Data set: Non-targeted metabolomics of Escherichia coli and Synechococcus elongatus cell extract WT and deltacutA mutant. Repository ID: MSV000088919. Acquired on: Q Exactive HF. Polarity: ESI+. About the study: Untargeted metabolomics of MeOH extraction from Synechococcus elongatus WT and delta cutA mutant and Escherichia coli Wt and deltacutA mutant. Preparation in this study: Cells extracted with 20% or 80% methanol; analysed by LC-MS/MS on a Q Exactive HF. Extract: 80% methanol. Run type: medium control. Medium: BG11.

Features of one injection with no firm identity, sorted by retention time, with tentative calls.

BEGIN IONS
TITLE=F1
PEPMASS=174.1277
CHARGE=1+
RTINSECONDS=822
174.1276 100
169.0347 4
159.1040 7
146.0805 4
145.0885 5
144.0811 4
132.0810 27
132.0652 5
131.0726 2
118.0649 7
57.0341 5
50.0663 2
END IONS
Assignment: [M+H]+ of C12H15N, probably 2,2,4-Trimethyl-1,2-dihydroquinoline, CC1=CC(C)(C)Nc2ccccc21. (p = 0.82).
Chance of each structure for C12H15N [M+H]+: 2,2,4-Trimethyl-1,2-dihydroquinoline, CC1=CC(C)(C)Nc2ccccc21, p=82%; none of these, p=18%
Peak assignments: 118.0649: C8H8N+; 132.0810: C9H10N+; 144.0811: C10H10N+; 145.0885: C10H11N+•; 159.1040: C11H13N+•; 174.1276: C12H16N+ precursor

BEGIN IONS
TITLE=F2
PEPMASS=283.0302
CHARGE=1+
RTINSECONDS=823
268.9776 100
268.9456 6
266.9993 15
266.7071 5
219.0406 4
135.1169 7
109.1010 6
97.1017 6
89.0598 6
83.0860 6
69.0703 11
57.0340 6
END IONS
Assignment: Reads as inorganic or metal-containing ion. A better scan would help confirm this. (p = 0.78)

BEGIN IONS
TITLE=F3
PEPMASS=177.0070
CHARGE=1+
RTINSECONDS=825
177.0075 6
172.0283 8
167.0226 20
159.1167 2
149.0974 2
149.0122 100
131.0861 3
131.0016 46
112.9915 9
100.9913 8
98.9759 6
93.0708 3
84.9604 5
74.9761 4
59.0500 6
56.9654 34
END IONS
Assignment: Likely calcium adduct ion: CaC4H9O5+. (p = 0.97)

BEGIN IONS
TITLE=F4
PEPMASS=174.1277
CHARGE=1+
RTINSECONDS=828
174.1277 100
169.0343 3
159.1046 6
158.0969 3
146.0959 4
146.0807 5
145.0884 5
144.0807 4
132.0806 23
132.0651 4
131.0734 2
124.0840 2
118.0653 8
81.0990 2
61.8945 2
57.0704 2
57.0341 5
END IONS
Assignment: [M+H]+ of C12H15N, probably 2,2,4-Trimethyl-1,2-dihydroquinoline, CC1=CC(C)(C)Nc2ccccc21. (p = 0.80).
Chance of each structure for C12H15N [M+H]+: 2,2,4-Trimethyl-1,2-dihydroquinoline, CC1=CC(C)(C)Nc2ccccc21, p=80%; none of these, p=20%
Peak assignments: 57.0704: C4H9+; 118.0653: C8H8N+; 132.0806: C9H10N+; 144.0807: C10H10N+; 145.0884: C10H11N+•; 146.0959: C10H12N+; 158.0969: C11H12N+; 159.1046: C11H13N+•; 174.1277: C12H16N+ precursor

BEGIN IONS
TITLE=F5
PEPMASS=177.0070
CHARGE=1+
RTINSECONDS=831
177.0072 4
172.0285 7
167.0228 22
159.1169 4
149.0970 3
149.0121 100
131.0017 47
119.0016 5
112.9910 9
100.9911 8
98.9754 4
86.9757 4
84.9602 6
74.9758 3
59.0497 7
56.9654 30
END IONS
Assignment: Likely calcium adduct ion: CaC4H9O5+. (p = 0.97)

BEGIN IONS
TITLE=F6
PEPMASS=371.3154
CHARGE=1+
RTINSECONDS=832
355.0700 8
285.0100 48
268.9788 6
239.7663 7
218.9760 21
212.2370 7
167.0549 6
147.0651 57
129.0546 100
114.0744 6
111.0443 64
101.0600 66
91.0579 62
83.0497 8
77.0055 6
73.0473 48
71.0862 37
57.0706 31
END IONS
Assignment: [M+H]+ of C22H42O4; best candidate, uncertain: Di(2-ethylhexyl) adipate, CCCCC(CC)COC(=O)CCCCC(=O)OCC(CC)CCCC. Class: Fatty Acyls. (p = 0.60).
Chance of each structure for C22H42O4 [M+H]+: Di(2-ethylhexyl) adipate, CCCCC(CC)COC(=O)CCCCC(=O)OCC(CC)CCCC, p=60%; Dioctyl adipate, CCCCCCCCOC(=O)CCCCC(=O)OCCCCCCCC, p=13%; none of these, p=27%
Peak assignments: 57.0706: C4H9+; 71.0862: C5H11+; 83.0497: C5H7O+; 101.0600: C5H9O2+; 111.0443: C6H7O2+; 129.0546: C6H9O3+; 147.0651: C6H11O4+

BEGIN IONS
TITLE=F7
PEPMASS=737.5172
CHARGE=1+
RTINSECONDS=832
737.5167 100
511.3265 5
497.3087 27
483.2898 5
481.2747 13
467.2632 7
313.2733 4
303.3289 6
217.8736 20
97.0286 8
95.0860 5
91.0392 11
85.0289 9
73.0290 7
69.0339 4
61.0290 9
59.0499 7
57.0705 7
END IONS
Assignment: Low-mass fragments fit 97.0286 C5H5O2+, 95.0860 C7H11+, 91.0392 C3H7O3+, 85.0289 C4H5O2+, 73.0290 C3H5O2+, 69.0339 C4H5O+, 61.0290 C2H5O2+, 57.0705 C4H9+.

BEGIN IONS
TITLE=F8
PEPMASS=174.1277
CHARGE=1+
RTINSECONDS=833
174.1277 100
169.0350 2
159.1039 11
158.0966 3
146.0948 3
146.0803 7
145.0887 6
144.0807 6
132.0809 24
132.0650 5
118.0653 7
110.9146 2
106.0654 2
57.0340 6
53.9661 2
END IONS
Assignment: [M+H]+ of C12H15N, probably 2,2,4-Trimethyl-1,2-dihydroquinoline, CC1=CC(C)(C)Nc2ccccc21. (p = 0.81).
Chance of each structure for C12H15N [M+H]+: 2,2,4-Trimethyl-1,2-dihydroquinoline, CC1=CC(C)(C)Nc2ccccc21, p=81%; none of these, p=19%
Peak assignments: 106.0654: C7H8N+; 118.0653: C8H8N+; 132.0809: C9H10N+; 144.0807: C10H10N+; 145.0887: C10H11N+•; 158.0966: C11H12N+; 159.1039: C11H13N+•; 174.1277: C12H16N+ precursor

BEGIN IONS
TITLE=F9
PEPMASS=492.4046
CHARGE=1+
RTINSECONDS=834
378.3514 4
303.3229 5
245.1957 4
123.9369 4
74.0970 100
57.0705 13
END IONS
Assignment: Ranked ion formulas (unconfirmed): C30H54NO4+, score 0.78. Top candidate: [M+H]+ of C30H53NO4. Assuming C30H54NO4+: fragments: 74.0970 C4H12N+, 57.0705 C4H9+.

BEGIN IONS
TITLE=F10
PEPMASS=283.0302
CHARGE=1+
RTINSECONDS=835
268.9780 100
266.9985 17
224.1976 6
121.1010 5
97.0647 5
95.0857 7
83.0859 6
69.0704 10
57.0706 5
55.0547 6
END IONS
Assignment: Reads as inorganic or metal-containing ion. A better scan would help confirm this. (p = 0.78)

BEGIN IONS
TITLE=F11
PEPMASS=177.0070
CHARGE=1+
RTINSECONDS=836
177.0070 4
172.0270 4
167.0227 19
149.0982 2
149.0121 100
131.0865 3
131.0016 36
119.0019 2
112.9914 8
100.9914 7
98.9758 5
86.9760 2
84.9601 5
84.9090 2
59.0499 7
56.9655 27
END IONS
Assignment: Likely calcium adduct ion: CaC4H9O5+. (p = 0.97)

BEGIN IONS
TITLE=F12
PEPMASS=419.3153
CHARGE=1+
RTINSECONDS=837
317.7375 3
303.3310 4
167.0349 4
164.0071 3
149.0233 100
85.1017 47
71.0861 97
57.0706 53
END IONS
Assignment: Low-mass fragments fit 149.0233 C8H5O3+, 85.1017 C6H13+, 71.0861 C5H11+.

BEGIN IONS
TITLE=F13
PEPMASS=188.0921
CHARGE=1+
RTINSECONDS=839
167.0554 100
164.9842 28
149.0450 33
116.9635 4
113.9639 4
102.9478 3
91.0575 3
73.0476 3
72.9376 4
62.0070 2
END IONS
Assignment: Reads as siloxane background ion. (p = 0.95)

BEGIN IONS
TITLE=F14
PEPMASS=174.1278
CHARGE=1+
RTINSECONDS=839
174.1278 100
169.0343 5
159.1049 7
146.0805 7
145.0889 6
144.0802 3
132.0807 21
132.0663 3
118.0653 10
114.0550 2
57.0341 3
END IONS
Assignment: [M+H]+ of C12H15N, probably 2,2,4-Trimethyl-1,2-dihydroquinoline, CC1=CC(C)(C)Nc2ccccc21. (p = 0.82).
Chance of each structure for C12H15N [M+H]+: 2,2,4-Trimethyl-1,2-dihydroquinoline, CC1=CC(C)(C)Nc2ccccc21, p=82%; none of these, p=18%
Peak assignments: 118.0653: C8H8N+; 132.0807: C9H10N+; 145.0889: C10H11N+•; 159.1049: C11H13N+•; 174.1278: C12H16N+ precursor

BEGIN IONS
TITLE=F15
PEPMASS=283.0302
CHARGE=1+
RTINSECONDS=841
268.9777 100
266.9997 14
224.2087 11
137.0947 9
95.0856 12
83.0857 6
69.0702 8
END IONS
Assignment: Reads as inorganic or metal-containing ion. A better scan would help confirm this. (p = 0.78)
